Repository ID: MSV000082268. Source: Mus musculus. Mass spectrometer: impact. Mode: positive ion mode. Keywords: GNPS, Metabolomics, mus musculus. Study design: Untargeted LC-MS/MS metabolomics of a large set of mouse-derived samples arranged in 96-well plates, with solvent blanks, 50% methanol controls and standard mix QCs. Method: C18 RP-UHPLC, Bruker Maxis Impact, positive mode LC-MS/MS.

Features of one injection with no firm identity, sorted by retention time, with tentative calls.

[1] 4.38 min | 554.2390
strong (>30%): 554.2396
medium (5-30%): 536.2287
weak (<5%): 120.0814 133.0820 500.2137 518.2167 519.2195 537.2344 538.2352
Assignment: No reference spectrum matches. Formula: undetermined. Neutral losses: H2O to 536.2287, 2 H2O to 518.2167.

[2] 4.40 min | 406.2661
strong (>30%): 120.0787
medium (5-30%): 86.0950 [C5H12N+] 121.0816 146.1151 233.1616 259.1980 [C13H27N2O3+]
weak (<5%): 103.0536 147.1176 199.1782 234.1645 261.1566
Assignment: C22H36N3O4+; most likely C22H35N3O4 as [M+H]+. No structure assigned. A better scan would help confirm this. (p = 0.78)

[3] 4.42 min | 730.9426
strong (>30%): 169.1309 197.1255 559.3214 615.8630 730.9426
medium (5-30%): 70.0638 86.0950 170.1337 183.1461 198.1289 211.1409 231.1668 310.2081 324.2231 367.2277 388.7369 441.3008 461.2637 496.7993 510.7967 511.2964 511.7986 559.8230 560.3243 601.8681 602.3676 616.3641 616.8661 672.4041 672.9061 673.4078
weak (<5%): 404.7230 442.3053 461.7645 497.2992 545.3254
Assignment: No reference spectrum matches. Formula: undetermined. Small ions: 86.0950 C5H12N+, 70.0638 C4H8N+.

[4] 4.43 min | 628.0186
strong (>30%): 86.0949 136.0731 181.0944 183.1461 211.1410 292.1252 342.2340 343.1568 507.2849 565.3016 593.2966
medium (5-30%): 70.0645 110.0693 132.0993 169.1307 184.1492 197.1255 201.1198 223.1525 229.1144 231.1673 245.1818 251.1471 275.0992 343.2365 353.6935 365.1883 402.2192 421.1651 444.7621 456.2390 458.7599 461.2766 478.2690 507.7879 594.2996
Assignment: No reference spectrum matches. Formula: undetermined. Small ions: 86.0949 C5H12N+, 70.0645 C4H8N+.

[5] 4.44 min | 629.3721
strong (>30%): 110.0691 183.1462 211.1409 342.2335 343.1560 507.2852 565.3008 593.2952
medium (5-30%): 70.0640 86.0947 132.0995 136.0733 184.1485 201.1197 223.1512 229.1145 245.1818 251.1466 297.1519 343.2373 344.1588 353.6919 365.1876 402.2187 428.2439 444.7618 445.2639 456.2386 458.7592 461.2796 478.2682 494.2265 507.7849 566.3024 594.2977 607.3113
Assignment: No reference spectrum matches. Formula: undetermined. Small ions: 86.0947 C5H12N+, 70.0640 C4H8N+.

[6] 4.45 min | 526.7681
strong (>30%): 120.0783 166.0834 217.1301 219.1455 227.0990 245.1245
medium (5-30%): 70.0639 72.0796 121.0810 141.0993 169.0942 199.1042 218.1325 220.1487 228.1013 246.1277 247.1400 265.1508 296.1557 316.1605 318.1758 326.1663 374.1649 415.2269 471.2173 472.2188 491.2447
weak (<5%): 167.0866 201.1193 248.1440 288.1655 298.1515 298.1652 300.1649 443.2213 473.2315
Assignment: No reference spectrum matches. Formula: undetermined. Small ions: 72.0796 C4H10N+, 70.0639 C4H8N+.

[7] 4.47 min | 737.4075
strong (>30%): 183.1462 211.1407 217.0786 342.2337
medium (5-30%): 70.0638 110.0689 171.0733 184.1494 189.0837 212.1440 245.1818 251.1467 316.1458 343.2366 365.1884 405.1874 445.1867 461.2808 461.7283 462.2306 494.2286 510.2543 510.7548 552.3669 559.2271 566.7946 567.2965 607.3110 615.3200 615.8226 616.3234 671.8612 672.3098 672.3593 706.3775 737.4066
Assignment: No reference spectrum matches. Formula: undetermined. Small ions: 70.0638 C4H8N+.

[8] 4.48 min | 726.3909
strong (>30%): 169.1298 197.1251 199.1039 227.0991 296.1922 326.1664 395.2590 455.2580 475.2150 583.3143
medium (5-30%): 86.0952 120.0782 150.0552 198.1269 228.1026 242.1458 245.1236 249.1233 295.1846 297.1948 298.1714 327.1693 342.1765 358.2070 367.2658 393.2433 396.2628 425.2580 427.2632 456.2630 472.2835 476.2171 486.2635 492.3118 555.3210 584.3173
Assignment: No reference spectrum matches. Formula: undetermined. Small ions: 86.0952 C5H12N+.

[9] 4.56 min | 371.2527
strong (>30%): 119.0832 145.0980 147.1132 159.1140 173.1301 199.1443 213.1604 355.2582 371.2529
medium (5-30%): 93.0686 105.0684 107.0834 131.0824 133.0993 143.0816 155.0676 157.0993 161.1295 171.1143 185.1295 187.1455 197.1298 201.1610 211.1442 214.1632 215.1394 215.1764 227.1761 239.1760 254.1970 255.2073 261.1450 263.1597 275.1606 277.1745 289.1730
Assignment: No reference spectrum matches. Formula candidates: C19H35N2O5+ (score 0.23, explains 80%).

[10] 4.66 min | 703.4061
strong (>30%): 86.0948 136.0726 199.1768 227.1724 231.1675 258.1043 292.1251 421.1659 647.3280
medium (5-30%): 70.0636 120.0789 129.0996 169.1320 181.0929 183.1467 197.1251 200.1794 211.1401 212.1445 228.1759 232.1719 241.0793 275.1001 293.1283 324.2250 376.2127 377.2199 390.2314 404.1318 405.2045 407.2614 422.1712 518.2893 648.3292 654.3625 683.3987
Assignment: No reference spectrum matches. Formula: undetermined. Neutral losses: HF to 683.3987. Small ions: 86.0948 C5H12N+, 70.0636 C4H8N+.

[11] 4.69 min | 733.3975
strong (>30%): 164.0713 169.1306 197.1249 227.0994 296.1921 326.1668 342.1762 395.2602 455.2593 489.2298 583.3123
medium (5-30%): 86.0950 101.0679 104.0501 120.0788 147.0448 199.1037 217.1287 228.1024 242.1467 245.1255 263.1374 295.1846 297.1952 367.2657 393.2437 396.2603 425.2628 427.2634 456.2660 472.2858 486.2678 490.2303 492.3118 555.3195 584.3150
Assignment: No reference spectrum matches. Formula: undetermined. Small ions: 86.0950 C5H12N+.

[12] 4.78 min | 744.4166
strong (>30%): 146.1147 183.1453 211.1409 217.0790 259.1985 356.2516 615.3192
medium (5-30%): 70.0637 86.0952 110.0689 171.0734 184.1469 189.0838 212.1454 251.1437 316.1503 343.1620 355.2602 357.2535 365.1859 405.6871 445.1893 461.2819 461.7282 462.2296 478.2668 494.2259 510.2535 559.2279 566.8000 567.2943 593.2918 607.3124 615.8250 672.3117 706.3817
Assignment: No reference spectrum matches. Formula: undetermined. Small ions: 86.0952 C5H12N+, 70.0637 C4H8N+.

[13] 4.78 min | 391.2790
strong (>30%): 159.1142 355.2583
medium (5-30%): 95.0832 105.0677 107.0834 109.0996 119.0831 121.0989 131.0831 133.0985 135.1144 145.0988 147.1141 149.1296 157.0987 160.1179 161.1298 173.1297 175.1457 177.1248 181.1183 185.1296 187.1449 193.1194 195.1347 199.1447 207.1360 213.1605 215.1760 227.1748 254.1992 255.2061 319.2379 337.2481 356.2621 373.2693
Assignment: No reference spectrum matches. Formula: undetermined. Neutral losses: 2 H2O to 355.2583, 3 H2O to 337.2481.

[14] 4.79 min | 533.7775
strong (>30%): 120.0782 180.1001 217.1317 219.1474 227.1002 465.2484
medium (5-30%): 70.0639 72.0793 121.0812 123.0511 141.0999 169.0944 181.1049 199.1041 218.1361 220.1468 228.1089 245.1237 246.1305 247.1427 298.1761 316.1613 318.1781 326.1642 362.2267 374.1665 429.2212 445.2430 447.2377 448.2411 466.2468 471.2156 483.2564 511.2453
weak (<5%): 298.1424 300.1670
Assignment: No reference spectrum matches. Formula: undetermined. Small ions: 72.0793 C4H10N+, 70.0639 C4H8N+.

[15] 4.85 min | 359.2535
strong (>30%): 171.1143 341.2425 [C18H33N2O4+ (loss of H2O)]
medium (5-30%): 105.0680 [C8H9+] 107.0832 119.0833 131.0831 133.0982 135.1145 143.0832 145.0980 [C6H13N2O2+] 147.1146 [C11H15+] 157.0985 159.1140 161.1295 173.1300 [C13H17+] 185.1294 [C9H17N2O2+] 187.1456 [C14H19+] 197.1291 [C10H17N2O2+] 199.1448 [C10H19N2O2+] 213.1236 [C10H17N2O3+] 213.1604 [C11H21N2O2+] 227.1761 [C12H23N2O2+] 231.1343 [C10H19N2O4+] 233.1502 [C10H21N2O4+] 239.1765 [C13H23N2O2+] 254.1993 259.1660 281.2218 [C16H29N2O2+ (loss of C2H6O3)] 323.2318 [C18H31N2O3+ (loss of 2 H2O)] 342.2458
weak (<5%): 95.0841 [C7H11+] 109.0987 169.0988 [C13H13+] 247.1643 [C11H23N2O4+] 279.2061 [C16H27N2O2+ (loss of C2H8O3)] 282.2256
Assignment: Ion formula probably C18H35N2O5+. This spectrum alone may not be enough to confirm it. (p = 0.50)
